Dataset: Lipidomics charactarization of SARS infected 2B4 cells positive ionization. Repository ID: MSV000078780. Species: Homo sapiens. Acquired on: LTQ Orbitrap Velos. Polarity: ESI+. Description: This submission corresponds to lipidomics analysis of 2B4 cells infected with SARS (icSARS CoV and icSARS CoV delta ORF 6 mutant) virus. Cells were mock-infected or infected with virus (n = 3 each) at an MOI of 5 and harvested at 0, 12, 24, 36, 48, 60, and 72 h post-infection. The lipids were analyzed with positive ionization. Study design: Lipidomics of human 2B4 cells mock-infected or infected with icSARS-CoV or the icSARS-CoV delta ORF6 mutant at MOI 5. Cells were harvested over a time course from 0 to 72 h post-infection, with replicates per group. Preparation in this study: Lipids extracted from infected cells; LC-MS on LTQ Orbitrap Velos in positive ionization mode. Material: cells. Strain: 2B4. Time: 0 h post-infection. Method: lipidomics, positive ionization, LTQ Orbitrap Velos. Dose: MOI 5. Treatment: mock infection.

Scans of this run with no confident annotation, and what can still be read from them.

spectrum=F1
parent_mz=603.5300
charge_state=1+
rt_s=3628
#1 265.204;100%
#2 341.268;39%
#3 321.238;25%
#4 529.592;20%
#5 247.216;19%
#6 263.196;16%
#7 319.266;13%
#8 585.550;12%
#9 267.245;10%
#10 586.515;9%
Best ion formula, uncertain: C39H71O4+.

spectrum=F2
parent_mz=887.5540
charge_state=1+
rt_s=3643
#1 627.551;100% C38H75O6+
#2 282.955;58%
#3 605.567;22%
#4 341.297;5%
#5 869.655;4%
#6 603.375;4%
#7 626.698;3%
#8 802.211;2%
#9 269.211;2%
A weak lead: PI 38:4, C47H83O13P, [M+H]+. This scan alone may not settle the call.

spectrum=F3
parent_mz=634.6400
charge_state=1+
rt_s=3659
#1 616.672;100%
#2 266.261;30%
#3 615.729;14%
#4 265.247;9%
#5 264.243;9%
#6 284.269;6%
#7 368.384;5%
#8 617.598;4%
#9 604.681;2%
Reads as inorganic or metal-containing ion. This scan alone may not settle the call.

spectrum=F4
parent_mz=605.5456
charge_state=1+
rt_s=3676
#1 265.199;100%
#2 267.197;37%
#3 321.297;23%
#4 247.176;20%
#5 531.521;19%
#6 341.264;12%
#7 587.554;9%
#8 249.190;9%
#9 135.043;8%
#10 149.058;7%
Composition C39H73O4+; not identified further. This scan alone may not settle the call.

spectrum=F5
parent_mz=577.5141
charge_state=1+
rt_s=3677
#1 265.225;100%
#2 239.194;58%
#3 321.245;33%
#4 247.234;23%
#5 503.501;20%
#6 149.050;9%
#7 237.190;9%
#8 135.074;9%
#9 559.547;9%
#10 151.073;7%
Composition C37H69O4+; not identified further. This scan alone may not settle the call.

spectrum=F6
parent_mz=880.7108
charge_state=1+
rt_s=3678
#1 739.682;100%
#2 183.992;78%
#3 821.692;25%
#4 621.618;8%
#5 607.567;6%
#6 793.567;6%
#7 579.567;6% C38H75O3+
#8 820.772;5%
#9 863.565;4%
#10 594.563;4%
Likely the lipid PC O-44:4 (C52H98NO7P, [M+H]+). This scan alone may not settle the call.

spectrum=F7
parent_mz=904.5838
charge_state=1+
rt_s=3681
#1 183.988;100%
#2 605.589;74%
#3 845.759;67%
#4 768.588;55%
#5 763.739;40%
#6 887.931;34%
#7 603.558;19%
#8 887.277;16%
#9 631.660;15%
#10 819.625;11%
Best ion formula, uncertain: C47H87NO13P+.

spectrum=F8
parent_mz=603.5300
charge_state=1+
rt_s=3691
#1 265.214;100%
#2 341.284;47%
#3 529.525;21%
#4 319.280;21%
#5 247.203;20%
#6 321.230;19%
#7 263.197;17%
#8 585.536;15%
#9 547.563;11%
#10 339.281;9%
Best ion formula, uncertain: C39H71O4+.

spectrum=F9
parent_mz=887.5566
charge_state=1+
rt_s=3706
#1 627.551;100% C38H75O6+
#2 282.946;49% C6H4O11P+
#3 605.555;26%
#4 869.666;7%
#5 645.623;4%
#6 343.248;4%
#7 341.227;4% C17H34NaO5+
#8 628.498;4%
#9 870.835;2%
#10 603.306;2%
Ion C45H85NaO13P+, likely [M+Na]+ of C45H85O13P; structure open. Likely class: Glycerophospholipids. This scan alone may not settle the call.

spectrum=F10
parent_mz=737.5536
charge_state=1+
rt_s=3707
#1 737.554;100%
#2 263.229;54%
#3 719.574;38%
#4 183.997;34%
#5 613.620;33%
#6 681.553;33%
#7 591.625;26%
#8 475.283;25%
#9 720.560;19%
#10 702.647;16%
Best ion formula, uncertain: C42H78N2O6P+. This scan alone may not settle the call. Some main peaks are unassigned, so the spectrum may be mixed.

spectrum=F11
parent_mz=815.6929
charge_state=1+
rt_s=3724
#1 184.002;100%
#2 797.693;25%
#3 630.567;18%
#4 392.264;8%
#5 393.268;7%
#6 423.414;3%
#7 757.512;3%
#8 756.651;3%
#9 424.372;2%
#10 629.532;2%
Best ion formula, uncertain: C47H96N2O6P+.

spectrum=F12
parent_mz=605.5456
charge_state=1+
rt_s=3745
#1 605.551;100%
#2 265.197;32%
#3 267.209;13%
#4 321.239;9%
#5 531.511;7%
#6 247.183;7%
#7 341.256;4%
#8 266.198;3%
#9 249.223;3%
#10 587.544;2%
Unassigned.

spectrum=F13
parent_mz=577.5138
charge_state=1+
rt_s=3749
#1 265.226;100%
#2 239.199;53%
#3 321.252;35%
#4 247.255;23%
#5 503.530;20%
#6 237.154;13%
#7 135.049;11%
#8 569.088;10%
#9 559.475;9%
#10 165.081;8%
Composition C37H69O4+; not identified further. This scan alone may not settle the call.

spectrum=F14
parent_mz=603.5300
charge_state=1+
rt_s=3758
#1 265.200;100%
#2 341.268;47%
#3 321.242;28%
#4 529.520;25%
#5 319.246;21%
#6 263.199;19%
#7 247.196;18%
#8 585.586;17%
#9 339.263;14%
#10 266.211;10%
Best ion formula, uncertain: C39H71O4+. This scan alone may not settle the call.

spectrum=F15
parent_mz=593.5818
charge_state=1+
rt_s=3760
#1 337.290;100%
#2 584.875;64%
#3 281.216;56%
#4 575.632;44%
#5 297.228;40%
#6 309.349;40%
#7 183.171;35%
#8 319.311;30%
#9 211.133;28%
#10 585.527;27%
Best ion formula, uncertain: C39H77O3+. Another ion of the same compound would help confirm this. Some main peaks are unassigned, so the spectrum may be mixed.

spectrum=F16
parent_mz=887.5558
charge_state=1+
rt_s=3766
#1 627.553;100% C38H75O6+
#2 282.979;53%
#3 605.637;22%
#4 612.679;7%
#5 645.662;5%
#6 603.434;4%
#7 869.809;4%
#8 870.791;4%
#9 341.344;3%
#10 343.327;3%
Ion C45H85NaO13P+, likely [M+Na]+ of C45H85O13P; structure open. Likely class: Glycerophospholipids. This scan alone may not settle the call.

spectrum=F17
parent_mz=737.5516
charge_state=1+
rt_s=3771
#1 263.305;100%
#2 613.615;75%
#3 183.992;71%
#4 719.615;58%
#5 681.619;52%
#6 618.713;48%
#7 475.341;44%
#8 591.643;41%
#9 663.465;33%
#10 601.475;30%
Best ion formula, uncertain: C42H78N2O6P+. This scan alone may not settle the call.

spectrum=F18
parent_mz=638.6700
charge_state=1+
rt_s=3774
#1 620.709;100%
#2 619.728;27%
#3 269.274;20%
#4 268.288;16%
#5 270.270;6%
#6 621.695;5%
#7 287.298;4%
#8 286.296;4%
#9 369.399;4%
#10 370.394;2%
Reads as inorganic or metal-containing ion. This scan alone may not settle the call.

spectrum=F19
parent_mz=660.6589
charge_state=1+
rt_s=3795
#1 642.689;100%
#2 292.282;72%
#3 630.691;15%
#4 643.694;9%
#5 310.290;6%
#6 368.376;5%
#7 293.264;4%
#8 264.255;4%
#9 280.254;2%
Reads as inorganic or metal-containing ion.

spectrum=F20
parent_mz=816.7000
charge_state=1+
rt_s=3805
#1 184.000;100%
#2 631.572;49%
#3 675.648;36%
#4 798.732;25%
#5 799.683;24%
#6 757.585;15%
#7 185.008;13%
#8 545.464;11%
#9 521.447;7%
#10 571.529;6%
Best ion formula, uncertain: C51H94NO6+.

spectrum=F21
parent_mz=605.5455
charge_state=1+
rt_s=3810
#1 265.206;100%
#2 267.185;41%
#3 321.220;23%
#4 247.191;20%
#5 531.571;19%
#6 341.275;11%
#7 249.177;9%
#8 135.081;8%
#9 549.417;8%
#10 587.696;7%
Composition C39H73O4+; not identified further. This scan alone may not settle the call.

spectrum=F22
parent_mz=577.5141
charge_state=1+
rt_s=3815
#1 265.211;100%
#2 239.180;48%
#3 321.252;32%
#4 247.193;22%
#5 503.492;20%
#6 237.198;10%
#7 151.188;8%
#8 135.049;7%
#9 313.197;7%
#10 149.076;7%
Best ion formula, uncertain: C37H69O4+. This scan alone may not settle the call.

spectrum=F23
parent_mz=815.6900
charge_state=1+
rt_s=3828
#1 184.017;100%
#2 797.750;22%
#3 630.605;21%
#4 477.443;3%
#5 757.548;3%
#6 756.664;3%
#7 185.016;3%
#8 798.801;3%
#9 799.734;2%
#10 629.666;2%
Best ion formula, uncertain: C47H96N2O6P+.

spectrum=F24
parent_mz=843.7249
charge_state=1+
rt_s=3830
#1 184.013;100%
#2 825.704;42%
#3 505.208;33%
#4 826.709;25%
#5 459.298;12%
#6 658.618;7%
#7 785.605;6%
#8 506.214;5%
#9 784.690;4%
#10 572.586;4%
Best ion formula, uncertain: C49H100N2O6P+. This scan alone may not settle the call.

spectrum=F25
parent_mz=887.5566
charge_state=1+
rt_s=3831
#1 627.550;100% C38H75O6+
#2 282.973;58%
#3 605.582;27%
#4 602.486;11%
#5 601.528;6%
#6 645.644;5%
#7 603.419;5%
#8 341.337;5%
#9 628.473;4%
#10 869.552;4%
Best ion formula, uncertain: C45H85NaO13P+. This scan alone may not settle the call.

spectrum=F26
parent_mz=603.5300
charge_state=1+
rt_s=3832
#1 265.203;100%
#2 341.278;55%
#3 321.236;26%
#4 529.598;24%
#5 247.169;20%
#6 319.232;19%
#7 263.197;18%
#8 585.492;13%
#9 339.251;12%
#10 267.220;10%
Best ion formula, uncertain: C39H71O4+. This scan alone may not settle the call.

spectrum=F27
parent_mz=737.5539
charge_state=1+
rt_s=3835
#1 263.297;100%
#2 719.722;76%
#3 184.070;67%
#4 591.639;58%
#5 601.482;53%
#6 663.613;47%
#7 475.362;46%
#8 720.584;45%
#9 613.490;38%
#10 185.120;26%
Best ion formula, uncertain: C42H78N2O6P+. This scan alone may not settle the call.

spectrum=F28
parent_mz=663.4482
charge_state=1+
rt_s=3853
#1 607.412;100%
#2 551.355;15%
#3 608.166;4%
Composition C42H64O4P+; not identified further. This scan alone may not settle the call.

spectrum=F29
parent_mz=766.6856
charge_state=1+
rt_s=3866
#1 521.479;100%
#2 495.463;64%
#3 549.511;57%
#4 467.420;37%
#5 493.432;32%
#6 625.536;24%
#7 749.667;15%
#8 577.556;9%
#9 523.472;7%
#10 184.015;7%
Best ion formula, uncertain: C47H92NO6+.

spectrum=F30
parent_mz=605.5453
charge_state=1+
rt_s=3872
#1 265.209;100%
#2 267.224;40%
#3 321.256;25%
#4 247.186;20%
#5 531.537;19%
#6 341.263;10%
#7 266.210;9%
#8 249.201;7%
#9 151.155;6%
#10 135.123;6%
Best ion formula, uncertain: C39H73O4+.

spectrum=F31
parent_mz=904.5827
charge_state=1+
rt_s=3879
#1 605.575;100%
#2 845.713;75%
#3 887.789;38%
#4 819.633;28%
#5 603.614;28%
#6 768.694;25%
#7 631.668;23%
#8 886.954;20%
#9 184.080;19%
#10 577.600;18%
A weak lead: PI 38:4, C47H83O13P, [M+NH4]+.

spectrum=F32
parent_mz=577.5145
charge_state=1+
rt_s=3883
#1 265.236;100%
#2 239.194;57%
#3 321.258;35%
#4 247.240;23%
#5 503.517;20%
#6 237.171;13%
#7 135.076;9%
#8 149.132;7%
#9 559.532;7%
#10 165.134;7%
Best ion formula, uncertain: C37H69O4+.

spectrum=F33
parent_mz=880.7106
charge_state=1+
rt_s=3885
#1 535.483;100%
#2 863.778;82%
#3 184.056;23%
#4 579.584;19% C42H75+
#5 621.481;19% C34H70O7P+
#6 607.657;18%
#7 821.740;16%
#8 605.641;14%
#9 862.691;12%
#10 793.533;11%
A weak lead: PC O-44:4, C52H98NO7P, [M+H]+. This scan alone may not settle the call.

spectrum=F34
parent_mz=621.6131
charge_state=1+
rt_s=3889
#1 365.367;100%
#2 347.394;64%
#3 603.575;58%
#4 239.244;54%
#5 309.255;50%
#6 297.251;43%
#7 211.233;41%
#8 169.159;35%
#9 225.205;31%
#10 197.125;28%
Best ion formula, uncertain: C41H81O3+. This scan alone may not settle the call. Some main peaks are unassigned, so the spectrum may be mixed.
